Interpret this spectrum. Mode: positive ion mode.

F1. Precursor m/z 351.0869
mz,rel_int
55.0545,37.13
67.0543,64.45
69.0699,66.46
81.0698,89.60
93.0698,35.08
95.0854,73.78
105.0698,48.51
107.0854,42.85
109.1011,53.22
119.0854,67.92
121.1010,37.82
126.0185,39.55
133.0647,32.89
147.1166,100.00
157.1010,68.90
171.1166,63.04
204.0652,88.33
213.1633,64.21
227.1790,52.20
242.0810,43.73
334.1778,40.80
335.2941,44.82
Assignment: Low-mass fragments fit 147.1166 C11H15+, 126.0185 C5H4NO3+, 121.1010 C9H13+, 119.0854 C9H11+, 109.1011 C8H13+, 107.0854 C8H11+, 105.0698 C8H9+, 95.0854 C7H11+, 93.0698 C7H9+, 81.0698 C6H9+, 69.0699 C5H9+, 67.0543 C5H7+, 55.0545 C4H7+. RT 7.8 min.

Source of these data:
Mass spectrometer: Q Exactive
Study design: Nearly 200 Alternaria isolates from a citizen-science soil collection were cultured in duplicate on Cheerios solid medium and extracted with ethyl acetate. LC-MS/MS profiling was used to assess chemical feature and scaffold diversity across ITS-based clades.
Run type: pooled QC
Method: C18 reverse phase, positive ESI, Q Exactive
Study: Chemical and Genetic Fungal Diversity
Accession: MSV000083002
